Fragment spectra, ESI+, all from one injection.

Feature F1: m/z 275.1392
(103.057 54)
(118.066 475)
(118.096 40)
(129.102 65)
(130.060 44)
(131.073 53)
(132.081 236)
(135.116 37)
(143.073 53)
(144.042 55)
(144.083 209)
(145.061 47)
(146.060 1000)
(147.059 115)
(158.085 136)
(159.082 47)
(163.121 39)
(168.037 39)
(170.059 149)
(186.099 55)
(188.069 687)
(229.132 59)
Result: Tentatively 3-(1H-indol-3-yl)-2-(2-methylpropanamido)propanoic acid, CC(C)C(=O)NC(Cc1c[nH]c2ccccc12)C(=O)O or a related isomer (C15H18N2O3, [M+H]+). Estimated probability 0.52. RT 1.8 min.
Peak assignments: m/z 118.066 C8H8N+ | m/z 129.102 C6H13N2O+ | m/z 132.081 C9H10N+ | m/z 145.061 C5H9N2O3+ | m/z 146.060 C9H8NO+ | m/z 159.082 C11H11O+ | m/z 170.059 C11H8NO+ | m/z 229.132 C14H17N2O+ (CH2O2 lost)

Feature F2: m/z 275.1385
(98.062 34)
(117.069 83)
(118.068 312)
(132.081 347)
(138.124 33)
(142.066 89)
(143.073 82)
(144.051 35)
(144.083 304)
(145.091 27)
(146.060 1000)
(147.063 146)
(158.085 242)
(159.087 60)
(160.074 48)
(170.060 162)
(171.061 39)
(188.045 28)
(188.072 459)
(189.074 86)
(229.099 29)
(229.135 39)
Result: Tentatively 3-(1H-indol-3-yl)-2-(2-methylpropanamido)propanoic acid, CC(C)C(=O)NC(Cc1c[nH]c2ccccc12)C(=O)O or a related isomer (C15H18N2O3, [M+H]+). Estimated probability 0.52. RT 1.9 min.
Peak assignments: m/z 117.069 C9H9+ | m/z 132.081 C9H10N+ | m/z 142.066 C10H8N+ | m/z 146.060 C9H8NO+ | m/z 170.060 C11H8NO+ | m/z 188.072 C11H10NO2+ (C4H9NO lost)

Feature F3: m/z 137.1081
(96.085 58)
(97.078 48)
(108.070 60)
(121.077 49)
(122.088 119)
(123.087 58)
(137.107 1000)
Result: The ion is C8H13N2+. RT 1.8 min.

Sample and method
Sample origin: Bacillus subtilis
Acquired on: maXis
Genotype: morphotype S
Strain: EA-CB0015
Title: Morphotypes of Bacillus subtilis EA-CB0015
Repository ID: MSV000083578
